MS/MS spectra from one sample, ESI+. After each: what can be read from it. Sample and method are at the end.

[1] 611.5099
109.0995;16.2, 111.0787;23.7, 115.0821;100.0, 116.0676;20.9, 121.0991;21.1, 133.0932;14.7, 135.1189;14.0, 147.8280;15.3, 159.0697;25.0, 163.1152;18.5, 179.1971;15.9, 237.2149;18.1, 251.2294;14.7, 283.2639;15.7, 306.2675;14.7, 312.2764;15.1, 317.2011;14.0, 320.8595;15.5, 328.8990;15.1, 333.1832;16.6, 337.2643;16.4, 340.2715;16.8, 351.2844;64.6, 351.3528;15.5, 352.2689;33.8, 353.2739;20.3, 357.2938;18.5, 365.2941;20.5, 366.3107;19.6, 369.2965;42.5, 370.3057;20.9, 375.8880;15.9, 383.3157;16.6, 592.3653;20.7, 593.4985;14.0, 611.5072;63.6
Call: Precursor loses H2O to 593.4985. No formula scored well. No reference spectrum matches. Observed at 12.9 min.

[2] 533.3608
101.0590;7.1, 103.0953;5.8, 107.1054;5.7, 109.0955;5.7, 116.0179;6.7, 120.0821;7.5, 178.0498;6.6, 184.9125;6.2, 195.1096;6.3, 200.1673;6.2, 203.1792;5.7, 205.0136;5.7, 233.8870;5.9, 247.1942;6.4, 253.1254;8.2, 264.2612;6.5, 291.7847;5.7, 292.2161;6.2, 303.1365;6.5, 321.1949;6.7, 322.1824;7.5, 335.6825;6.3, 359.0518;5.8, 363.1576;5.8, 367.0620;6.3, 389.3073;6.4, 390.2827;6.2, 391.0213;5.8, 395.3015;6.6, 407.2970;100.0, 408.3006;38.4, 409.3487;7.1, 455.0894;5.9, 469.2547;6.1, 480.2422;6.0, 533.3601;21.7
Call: Tentative formulas, best first: C27H53N2O6S+ (score 0.20, explains 84%). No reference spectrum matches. Observed at 13.1 min.

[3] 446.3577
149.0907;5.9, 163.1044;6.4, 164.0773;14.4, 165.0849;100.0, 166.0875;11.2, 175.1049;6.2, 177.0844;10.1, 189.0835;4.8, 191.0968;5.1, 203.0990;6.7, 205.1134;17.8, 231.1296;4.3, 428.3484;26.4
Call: Precursor loses H2O to 428.3484. Fragments with one fitting formula: 149.0907 C5H13N2O3+. No formula scored well. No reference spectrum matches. Observed at 13.1 min.

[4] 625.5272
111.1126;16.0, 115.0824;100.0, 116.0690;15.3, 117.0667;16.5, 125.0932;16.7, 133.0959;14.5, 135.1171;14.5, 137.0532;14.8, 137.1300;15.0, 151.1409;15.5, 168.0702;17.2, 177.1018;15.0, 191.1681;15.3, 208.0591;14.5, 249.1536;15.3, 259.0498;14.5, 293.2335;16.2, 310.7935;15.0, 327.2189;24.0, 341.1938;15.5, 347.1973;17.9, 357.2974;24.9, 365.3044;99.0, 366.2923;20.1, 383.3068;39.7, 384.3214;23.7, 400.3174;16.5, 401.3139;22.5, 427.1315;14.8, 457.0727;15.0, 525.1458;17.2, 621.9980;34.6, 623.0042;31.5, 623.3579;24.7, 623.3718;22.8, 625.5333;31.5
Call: Fragments with one fitting formula: 133.0959 C5H13N2O2+, 116.0690 C5H10NO2+. No formula scored well. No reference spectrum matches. Observed at 13.2 min.

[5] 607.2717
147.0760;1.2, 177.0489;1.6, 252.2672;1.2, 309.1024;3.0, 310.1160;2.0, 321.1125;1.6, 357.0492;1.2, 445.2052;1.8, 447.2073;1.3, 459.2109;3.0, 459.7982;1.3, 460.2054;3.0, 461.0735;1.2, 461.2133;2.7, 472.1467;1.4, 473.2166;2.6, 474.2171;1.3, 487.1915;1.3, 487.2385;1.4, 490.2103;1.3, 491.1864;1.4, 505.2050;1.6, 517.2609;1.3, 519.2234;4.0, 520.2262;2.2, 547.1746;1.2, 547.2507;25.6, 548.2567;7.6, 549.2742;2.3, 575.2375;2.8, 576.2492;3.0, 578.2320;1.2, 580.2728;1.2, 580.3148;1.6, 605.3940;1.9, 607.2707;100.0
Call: Best ion formula, uncertain: C29H44NaO12+. Observed at 13.2 min.
Assigned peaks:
  607.2707: C29H44NaO12+ (precursor)
  549.2742: C29H41O10+ loss of H3NaO2
  547.2507: C27H40NaO10+ loss of C2H4O2
  491.1864: C23H32NaO10+
  487.2385: C27H35O8+
  461.2133: C23H34NaO8+
  357.0492: C14H13O11+

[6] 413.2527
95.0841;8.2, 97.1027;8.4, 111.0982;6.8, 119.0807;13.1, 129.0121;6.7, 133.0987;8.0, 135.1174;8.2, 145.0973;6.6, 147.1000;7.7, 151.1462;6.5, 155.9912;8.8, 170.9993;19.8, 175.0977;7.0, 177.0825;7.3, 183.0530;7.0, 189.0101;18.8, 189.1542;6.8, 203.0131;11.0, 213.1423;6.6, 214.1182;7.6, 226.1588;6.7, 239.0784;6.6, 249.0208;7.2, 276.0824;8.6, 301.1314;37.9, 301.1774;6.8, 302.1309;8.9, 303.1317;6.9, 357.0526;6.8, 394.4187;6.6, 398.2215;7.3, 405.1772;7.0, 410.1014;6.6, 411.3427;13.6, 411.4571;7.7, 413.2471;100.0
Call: Fragments with one fitting formula: 135.1174 C10H15+, 97.1027 C7H13+. No formula scored well. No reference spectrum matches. Observed at 13.4 min.

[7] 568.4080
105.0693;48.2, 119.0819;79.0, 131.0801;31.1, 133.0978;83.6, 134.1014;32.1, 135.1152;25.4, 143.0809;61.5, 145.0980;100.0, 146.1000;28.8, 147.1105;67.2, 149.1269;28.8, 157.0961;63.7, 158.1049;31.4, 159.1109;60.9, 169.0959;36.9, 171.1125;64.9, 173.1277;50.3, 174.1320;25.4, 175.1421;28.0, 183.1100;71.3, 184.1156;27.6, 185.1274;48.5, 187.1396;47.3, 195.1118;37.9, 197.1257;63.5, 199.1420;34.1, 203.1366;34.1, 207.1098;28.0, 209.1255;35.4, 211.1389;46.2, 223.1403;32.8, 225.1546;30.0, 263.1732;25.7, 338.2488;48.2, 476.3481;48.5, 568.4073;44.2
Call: Fragments with one fitting formula: 149.1269 C6H17N2O2+, 131.0801 C5H11N2O2+. No formula scored well. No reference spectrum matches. Observed at 13.4 min.

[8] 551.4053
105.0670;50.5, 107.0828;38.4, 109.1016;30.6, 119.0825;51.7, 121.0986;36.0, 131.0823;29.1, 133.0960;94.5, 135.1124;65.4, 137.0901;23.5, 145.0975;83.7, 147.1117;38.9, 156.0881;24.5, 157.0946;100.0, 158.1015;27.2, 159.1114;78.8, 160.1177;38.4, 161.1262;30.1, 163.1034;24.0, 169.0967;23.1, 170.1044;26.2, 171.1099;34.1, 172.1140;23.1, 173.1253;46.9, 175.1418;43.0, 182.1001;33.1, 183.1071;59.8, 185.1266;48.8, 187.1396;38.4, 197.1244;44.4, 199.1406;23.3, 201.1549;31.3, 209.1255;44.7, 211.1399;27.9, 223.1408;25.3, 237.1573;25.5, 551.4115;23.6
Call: Best ion formula, uncertain: C31H55N2O6+. Observed at 13.5 min.
Assigned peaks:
  551.4115: C31H55N2O6+ (precursor)
  185.1266: C9H17N2O2+
  172.1140: C12H14N+
  169.0967: C8H13N2O2+
  159.1114: C7H15N2O2+
  147.1117: C6H15N2O2+
  145.0975: C6H13N2O2+
  135.1124: C5H15N2O2+
  133.0960: C5H13N2O2+
  131.0823: C5H11N2O2+
  121.0986: C4H13N2O2+
  119.0825: C4H11N2O2+
  109.1016: C8H13+
  107.0828: C3H11N2O2+
  105.0670: C3H9N2O2+

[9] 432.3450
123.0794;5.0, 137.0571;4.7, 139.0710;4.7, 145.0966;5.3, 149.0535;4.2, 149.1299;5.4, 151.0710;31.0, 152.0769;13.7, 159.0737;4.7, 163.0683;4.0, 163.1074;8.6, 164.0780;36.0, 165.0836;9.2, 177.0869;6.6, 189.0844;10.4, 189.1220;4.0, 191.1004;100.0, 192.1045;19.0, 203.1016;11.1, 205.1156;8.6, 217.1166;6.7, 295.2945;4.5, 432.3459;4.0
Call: Best ion formula, uncertain: C27H46NO3+. Much of the strong signal is not assigned to this ion. Observed at 13.5 min.

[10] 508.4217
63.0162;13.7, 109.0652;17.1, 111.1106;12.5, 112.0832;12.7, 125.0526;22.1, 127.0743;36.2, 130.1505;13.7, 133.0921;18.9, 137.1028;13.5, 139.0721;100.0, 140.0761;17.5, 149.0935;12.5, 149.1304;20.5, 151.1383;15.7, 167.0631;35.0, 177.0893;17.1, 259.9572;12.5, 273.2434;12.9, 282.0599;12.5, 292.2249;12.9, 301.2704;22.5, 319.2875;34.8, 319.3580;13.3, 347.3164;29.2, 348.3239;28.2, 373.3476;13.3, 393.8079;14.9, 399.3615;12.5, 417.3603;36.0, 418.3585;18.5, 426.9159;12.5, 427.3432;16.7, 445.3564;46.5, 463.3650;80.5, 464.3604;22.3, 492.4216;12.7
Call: Precursor loses C2H7N to 463.3650, C3H9NO2 to 417.3603. No formula scored well. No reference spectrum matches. Observed at 13.7 min.

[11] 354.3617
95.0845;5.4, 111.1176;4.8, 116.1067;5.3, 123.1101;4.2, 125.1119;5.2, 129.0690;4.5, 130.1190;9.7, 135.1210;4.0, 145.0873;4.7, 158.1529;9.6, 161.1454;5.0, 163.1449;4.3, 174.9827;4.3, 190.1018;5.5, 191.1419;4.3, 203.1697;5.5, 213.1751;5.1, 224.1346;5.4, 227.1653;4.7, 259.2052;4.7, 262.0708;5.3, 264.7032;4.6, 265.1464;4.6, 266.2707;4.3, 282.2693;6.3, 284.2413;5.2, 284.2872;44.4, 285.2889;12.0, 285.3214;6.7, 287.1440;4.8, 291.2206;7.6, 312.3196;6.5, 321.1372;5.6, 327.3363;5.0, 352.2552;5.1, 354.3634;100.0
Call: Fragments with one fitting formula: 111.1176 C8H15+. No formula scored well. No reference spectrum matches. Observed at 13.8 min.

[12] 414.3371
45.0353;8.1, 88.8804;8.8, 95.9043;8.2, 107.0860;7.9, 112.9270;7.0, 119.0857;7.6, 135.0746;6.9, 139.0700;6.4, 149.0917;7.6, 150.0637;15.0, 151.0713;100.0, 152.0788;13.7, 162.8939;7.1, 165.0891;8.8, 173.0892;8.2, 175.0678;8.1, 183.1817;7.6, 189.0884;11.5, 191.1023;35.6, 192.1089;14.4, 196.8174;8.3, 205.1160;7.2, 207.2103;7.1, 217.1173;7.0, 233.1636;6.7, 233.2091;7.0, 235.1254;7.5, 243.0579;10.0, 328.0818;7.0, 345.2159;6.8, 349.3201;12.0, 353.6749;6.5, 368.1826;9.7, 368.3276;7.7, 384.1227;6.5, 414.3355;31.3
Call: Best ion formula, uncertain: C27H44NO2+. Much of the strong signal is not assigned to this ion. Observed at 14.2 min.

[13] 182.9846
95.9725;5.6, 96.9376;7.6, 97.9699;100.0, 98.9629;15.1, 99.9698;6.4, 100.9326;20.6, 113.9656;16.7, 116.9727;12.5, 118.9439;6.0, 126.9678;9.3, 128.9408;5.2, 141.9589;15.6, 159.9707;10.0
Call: Reads as inorganic or metal-containing ion. Observed at 16.9 min.

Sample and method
Species: Homo sapiens
MS platform: maXis
Study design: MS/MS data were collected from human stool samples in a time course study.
Method: maXis instrument, MS/MS
Material: stool
Study: Human Stool Study from Human Stool
Tags: Human, Time Course, Stool
MassIVE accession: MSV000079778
